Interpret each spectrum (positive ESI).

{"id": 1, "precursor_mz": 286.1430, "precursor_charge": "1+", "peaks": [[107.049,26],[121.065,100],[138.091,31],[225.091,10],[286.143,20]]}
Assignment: [M+H]+ of C17H19NO3, probably 3-(4-hydroxyphenyl)-N-[2-(4-hydroxyphenyl)ethyl]propanamide, O=C(CCc1ccc(O)cc1)NCCc1ccc(O)cc1. RT 3.3 min.
Structure candidates for C17H19NO3 [M+H]+, most likely first: 3-(4-hydroxyphenyl)-N-[2-(4-hydroxyphenyl)ethyl]propanamide, O=C(CCc1ccc(O)cc1)NCCc1ccc(O)cc1 (0.72) | none of these (0.28)
Fragment ions: 107.049 = C7H7O+ hydroxybenzyl | 121.065 = C8H9O+ | 138.091 = C8H12NO+ | 225.091 = C15H13O2+ (C2H7NO lost) | 286.143 = C17H20NO3+ precursor

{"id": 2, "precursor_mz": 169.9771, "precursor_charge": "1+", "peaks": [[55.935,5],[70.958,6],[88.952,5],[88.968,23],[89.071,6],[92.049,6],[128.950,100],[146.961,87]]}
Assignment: Likely inorganic or metal-containing ion. RT 3.3 min.

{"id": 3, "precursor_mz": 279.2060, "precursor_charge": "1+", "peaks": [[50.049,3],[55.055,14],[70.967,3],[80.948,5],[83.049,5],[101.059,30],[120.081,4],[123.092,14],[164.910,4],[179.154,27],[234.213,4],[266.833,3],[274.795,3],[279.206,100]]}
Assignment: Best ion formula, uncertain: C16H27N2O2+. RT 3.3 min.
Fragment ions: 55.055 = C4H7+ | 83.049 = C5H7O+ | 101.059 = C5H9O2+ | 120.081 = C8H10N+ | 123.092 = C7H11N2+ | 179.154 = C11H19N2+ | 279.206 = C16H27N2O2+ precursor

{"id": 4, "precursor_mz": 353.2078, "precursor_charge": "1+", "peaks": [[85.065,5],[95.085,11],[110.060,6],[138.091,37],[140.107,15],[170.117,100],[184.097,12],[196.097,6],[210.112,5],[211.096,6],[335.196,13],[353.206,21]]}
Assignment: Composition C21H30NaO3+; not identified further. This ion alone may not settle the call. Much of the strong signal is not assigned to this ion. RT 3.3 min.

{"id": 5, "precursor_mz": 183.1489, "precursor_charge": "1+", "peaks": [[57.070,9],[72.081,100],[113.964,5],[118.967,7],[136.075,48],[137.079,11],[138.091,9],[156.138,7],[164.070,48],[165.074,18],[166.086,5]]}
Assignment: Composition C10H19N2O+; not identified further. Much of the strong signal is not assigned to this ion. RT 3.4 min.

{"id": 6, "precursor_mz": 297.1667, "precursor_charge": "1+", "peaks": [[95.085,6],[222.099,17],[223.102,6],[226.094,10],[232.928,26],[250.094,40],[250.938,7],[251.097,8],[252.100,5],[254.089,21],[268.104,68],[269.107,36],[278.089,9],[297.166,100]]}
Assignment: Likely inorganic or metal-containing ion. This scan alone may not settle the call. RT 3.4 min.

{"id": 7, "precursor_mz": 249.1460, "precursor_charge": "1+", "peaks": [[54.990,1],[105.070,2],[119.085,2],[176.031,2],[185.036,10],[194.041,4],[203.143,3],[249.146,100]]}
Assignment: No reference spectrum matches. Formula: undetermined. RT 3.4 min.

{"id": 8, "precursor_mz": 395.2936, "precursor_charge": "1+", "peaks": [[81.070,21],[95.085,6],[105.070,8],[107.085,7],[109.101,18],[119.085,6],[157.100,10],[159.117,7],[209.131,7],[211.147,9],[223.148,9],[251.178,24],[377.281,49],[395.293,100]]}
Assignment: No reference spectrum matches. Formula: undetermined. By mass alone: 157.100 C12H13+, 119.085 C9H11+, 109.101 C8H13+, 107.085 C8H11+, 105.070 C8H9+, 95.085 C7H11+, 81.070 C6H9+. RT 3.4 min.

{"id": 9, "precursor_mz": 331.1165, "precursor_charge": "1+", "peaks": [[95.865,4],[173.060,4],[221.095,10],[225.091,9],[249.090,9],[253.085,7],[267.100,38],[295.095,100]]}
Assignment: C18H19O6+; most likely C18H18O6 as [M+H]+. No structure assigned. RT 3.4 min.
Structure candidates for C18H18O6 [M+H]+, most likely first: O=C(O)CCc1ccc(O)c(-c2cc(CCC(=O)O)ccc2O)c1 (0.26) | O=C(O)CCc1ccc(Oc2cc(CCC(=O)O)ccc2O)cc1 (0.08) | none of these (0.66)
Fragment ions: 173.060 = C11H9O2+ | 221.095 = C16H13O+ | 225.091 = C15H13O2+ | 249.090 = C17H13O2+ (CH6O4 lost) | 253.085 = C16H13O3+ (C2H6O3 lost) | 295.095 = C18H15O4+ (2 H2O lost)

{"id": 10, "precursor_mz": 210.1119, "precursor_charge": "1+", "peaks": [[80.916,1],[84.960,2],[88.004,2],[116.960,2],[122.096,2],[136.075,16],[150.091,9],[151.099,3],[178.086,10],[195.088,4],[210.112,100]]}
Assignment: C11H16NO3+; most likely C11H15NO3 as [M+H]+. No structure assigned. RT 3.4 min.
Fragment ions: 122.096 = C8H12N+ (C3H4O3 lost) | 136.075 = C8H10NO+ (C3H6O2 lost) | 150.091 = C9H12NO+ (C2H4O2 lost) | 151.099 = C9H13NO+• | 178.086 = C10H12NO2+ (CH4O lost) | 195.088 = C10H13NO3+• | 210.112 = C11H16NO3+ precursor

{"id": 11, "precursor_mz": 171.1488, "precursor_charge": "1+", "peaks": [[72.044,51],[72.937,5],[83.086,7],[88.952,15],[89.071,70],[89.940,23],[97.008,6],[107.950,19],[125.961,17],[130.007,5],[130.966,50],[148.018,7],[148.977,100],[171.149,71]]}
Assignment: Best ion formula, uncertain: C9H19N2O+. RT 3.4 min.

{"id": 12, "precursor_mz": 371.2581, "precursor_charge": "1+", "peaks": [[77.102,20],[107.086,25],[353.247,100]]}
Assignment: Best ion formula, uncertain: C24H35O3+. RT 3.5 min.
Fragment ions: 107.086 = C8H11+ | 353.247 = C24H33O2+ (H2O lost)

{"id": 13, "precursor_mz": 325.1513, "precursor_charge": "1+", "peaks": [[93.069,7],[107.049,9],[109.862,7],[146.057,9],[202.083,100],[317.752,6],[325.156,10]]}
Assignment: Best ion formula, uncertain: C17H22N2NaO3+. This scan alone may not settle the call. RT 3.5 min.
Fragment ions: 93.069 = C7H9+ | 107.049 = C7H7O+ | 146.057 = C7H9NNaO+ | 202.083 = C10H13NNaO2+

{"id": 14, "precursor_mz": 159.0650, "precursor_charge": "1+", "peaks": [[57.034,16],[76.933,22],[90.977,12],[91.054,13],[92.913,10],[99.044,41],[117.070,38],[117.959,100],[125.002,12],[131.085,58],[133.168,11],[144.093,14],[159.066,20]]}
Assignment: Best ion formula, uncertain: C7H11O4+. This scan alone may not settle the call. RT 3.6 min.

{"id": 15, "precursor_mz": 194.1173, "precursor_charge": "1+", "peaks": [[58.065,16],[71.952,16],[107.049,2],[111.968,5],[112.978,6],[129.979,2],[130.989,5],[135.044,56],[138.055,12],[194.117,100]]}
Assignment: C11H16NO2+; most likely C11H16NO2 as [M]+. No structure assigned. RT 3.6 min.
Structure candidates for C11H16NO2 [M]+, most likely first: (4-carboxyphenyl)methyl-trimethylazanium, C[N+](C)(C)Cc1ccc(C(=O)O)cc1 (0.48) | (3-carboxyphenyl)methyl-trimethylazanium, C[N+](C)(C)Cc1cccc(C(=O)O)c1 (0.03) | none of these (0.49)
Fragment ions: 58.065 = C3H8N+ | 107.049 = C7H7O+ (C4H9NO lost) | 135.044 = C8H7O2+ (C3H9N lost) | 138.055 = C7H8NO2+ (C4H8 lost) | 194.117 = C11H16NO2+ precursor

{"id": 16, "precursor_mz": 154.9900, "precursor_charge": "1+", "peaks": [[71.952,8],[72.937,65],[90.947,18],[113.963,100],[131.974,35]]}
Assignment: Likely inorganic or metal-containing ion. RT 3.6 min.

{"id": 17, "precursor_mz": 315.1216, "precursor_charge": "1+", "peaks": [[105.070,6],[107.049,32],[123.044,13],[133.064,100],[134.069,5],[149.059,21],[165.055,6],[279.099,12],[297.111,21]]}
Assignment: [M+H]+ of C18H18O5; a weak lead is 6-Hydroxyenterolactone, O=C1OCC(Cc2cccc(O)c2)C1Cc1cc(O)ccc1O or something close to it. Likely class: Furanoid lignans. RT 3.6 min.
Structure candidates for C18H18O5 [M+H]+, most likely first: 5-Hydroxyenterolactone, O=C1OCC(Cc2cccc(O)c2)C1Cc1cc(O)cc(O)c1 (0.26) | 4'-Hydroxyenterolactone, O=C1OCC(Cc2ccc(O)c(O)c2)C1Cc1cccc(O)c1 (0.10) | 4-Hydroxyenterolactone, O=C1OCC(Cc2cccc(O)c2)C1Cc1ccc(O)c(O)c1 (0.08) | 6'-Hydroxyenterolactone, O=C1OCC(Cc2cc(O)ccc2O)C1Cc1cccc(O)c1 (0.04) | 6-Hydroxyenterolactone, O=C1OCC(Cc2cccc(O)c2)C1Cc1cc(O)ccc1O (0.04) | none of these (0.48)
Fragment ions: 105.070 = C8H9+ | 107.049 = C7H7O+ | 123.044 = C7H7O2+ | 133.064 = C9H9O+ | 149.059 = C9H9O2+ | 165.055 = C9H9O3+ | 297.111 = C18H17O4+ (H2O lost)

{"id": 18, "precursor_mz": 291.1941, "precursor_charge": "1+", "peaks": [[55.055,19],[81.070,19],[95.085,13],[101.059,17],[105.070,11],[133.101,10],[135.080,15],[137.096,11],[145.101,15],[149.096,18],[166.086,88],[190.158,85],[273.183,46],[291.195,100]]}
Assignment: Best ion formula, uncertain: C18H27O3+. RT 3.6 min.

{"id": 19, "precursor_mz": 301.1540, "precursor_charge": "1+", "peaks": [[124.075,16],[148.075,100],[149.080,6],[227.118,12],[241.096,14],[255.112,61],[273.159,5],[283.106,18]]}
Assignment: Composition C17H21N2O3+; not identified further. This scan alone may not settle the call. RT 3.6 min.
Fragment ions: 124.075 = C7H10NO+ | 148.075 = C9H10NO+ | 227.118 = C14H15N2O+ (C3H6O2 lost) | 241.096 = C14H13N2O2+ (C3H8O lost) | 255.112 = C15H15N2O2+ (C2H6O lost) | 273.159 = C16H21N2O2+ (CO lost)

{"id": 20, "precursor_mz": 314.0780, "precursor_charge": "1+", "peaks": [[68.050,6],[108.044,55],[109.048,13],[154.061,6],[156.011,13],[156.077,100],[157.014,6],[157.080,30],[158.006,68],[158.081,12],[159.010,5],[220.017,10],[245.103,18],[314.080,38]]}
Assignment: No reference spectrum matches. Formula: undetermined. By mass alone: 156.077 C6H10N3O2+, 108.044 C6H6NO+, 68.050 C4H6N+. RT 3.6 min.

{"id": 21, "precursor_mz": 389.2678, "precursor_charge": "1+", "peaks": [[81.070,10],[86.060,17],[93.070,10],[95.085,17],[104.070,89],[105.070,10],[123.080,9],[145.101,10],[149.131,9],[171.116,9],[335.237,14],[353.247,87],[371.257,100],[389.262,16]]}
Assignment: C24H37O4+; most likely C24H36O4 as [M+H]+. No structure assigned. This scan alone may not settle the call. RT 3.7 min.
Structure candidates, most likely first: 3,12-Diketocholanic acid, CC(CCC(=O)O)C1CCC2C3CCC4CC(=O)CCC4(C)C3CC(=O)C12C as [M+H]+ (0.15) | 7-Ketodeoxycholic acid, CC(CCC(=O)O)C1CCC2C3C(=O)CC4CC(O)CCC4(C)C3CC(O)C12C as [M+H-H2O]+ (0.13) | 3beta-Hydroxy-11-oxo-5beta-chol-8-en-24-oic Acid, CC(CCC(=O)O)C1CCC2C3=C(C(=O)CC21C)C1(C)CCC(O)CC1CC3 as [M+H]+ (0.09) | 7alpha-hydroxy-3-oxochol-4-en-24-oate, CC(CCC(=O)O)C1CCC2C3C(O)CC4=CC(=O)CCC4(C)C3CCC12C as [M+H]+ (0.05) | 3beta-Hydroxy-7-oxochol-5-en-24-oic Acid, CC(CCC(=O)O)C1CCC2C3C(=O)C=C4CC(O)CCC4(C)C3CCC12C as [M+H]+ (0.05) | none of these (0.53)
Fragment ions: 81.070 = C6H9+ | 93.070 = C7H9+ | 95.085 = C7H11+ | 105.070 = C8H9+ | 123.080 = C8H11O+ | 145.101 = C11H13+ | 171.116 = C13H15+ | 335.237 = C24H31O+ (3 H2O lost) | 353.247 = C24H33O2+ (2 H2O lost) | 371.257 = C24H35O3+ (H2O lost)

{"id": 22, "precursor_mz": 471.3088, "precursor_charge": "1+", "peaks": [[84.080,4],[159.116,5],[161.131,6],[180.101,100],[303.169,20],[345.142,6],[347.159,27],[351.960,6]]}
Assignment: Best ion formula, uncertain: C29H43O5+. This ion alone may not settle the call. Much of the strong signal is not assigned to this ion. RT 3.7 min.

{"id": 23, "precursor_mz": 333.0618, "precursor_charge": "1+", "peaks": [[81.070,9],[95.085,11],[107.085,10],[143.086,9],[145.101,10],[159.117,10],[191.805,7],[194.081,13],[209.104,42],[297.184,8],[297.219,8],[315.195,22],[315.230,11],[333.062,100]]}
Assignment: Composition C12H14N4NaO4S+; not identified further. This ion alone may not settle the call. RT 3.8 min.

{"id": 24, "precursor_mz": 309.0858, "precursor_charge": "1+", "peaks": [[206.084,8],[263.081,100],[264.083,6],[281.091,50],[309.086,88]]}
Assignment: [M+H]+ of C17H12N2O4, probably Flazin, O=C(O)c1cc2c([nH]c3ccccc32)c(-c2ccc(CO)o2)n1. RT 3.8 min.
Structure candidates for C17H12N2O4 [M+H]+, most likely first: Flazin, O=C(O)c1cc2c([nH]c3ccccc32)c(-c2ccc(CO)o2)n1 (0.75) | none of these (0.25)
Fragment ions: 263.081 = C16H11N2O2+ (CH2O2 lost) | 281.091 = C16H13N2O3+ (CO lost) | 309.086 = C17H13N2O4+ precursor

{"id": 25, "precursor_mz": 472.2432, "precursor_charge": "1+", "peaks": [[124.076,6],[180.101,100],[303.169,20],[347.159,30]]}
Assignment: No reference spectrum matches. Tentative formulas, best first: C25H34N3O6+ (85% of fragment height). By mass alone: 124.076 C7H10NO+. RT 3.8 min.

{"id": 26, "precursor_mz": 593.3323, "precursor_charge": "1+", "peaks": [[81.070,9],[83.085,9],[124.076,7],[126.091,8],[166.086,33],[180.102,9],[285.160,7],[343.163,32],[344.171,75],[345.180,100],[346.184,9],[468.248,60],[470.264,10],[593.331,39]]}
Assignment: Tentatively Urobilinogen, CCC1=C(C)C(Cc2[nH]c(Cc3[nH]c(CC4NC(=O)C(C)=C4CC)c(C)c3CCC(=O)O)c(CCC(=O)O)c2C)NC1=O (C33H44N4O6, [M+H]+). Likely class: Tetrapyrroles and derivatives. RT 3.8 min.
Structure candidates for C33H44N4O6 [M+H]+, most likely first: Urobilinogen, CCC1=C(C)C(Cc2[nH]c(Cc3[nH]c(CC4NC(=O)C(C)=C4CC)c(C)c3CCC(=O)O)c(CCC(=O)O)c2C)NC1=O (0.53) | none of these (0.47)
Fragment ions: 81.070 = C6H9+ | 83.085 = C6H11+ | 124.076 = C7H10NO+ | 126.091 = C7H12NO+ | 166.086 = C9H12NO2+ | 180.102 = C10H14NO2+ | 285.160 = C17H21N2O2+ | 345.180 = C19H25N2O4+ | 468.248 = C26H34N3O5+ | 470.264 = C26H36N3O5+ | 593.331 = C33H45N4O6+ precursor

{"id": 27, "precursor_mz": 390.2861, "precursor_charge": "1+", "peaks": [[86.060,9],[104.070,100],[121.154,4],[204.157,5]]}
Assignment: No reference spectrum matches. Formula: undetermined. By mass alone: 104.070 C4H10NO2+, 86.060 C4H8NO+. RT 3.9 min.

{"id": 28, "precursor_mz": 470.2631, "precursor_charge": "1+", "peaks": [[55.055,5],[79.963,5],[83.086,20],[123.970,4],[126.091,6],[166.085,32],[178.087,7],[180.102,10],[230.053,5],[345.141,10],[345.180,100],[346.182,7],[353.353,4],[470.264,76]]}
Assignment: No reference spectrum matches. Formula: undetermined. By mass alone: 126.091 C7H12NO+, 83.086 C6H11+. RT 3.9 min.

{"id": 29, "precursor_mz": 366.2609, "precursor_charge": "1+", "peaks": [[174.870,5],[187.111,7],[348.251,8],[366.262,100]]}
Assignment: Best ion formula, uncertain: C19H37NNaO4+. RT 3.9 min.
Fragment ions: 187.111 = C13H15O+ | 348.251 = C19H35NNaO3+ (H2O lost) | 366.262 = C19H37NNaO4+ precursor

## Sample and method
Species: Rattus
Acquired on: Q Exactive
Preparation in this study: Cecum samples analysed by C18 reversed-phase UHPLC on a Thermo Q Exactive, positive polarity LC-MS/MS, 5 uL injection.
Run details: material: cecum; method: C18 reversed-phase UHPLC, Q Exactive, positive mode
Title: SEED - Rat Cecum
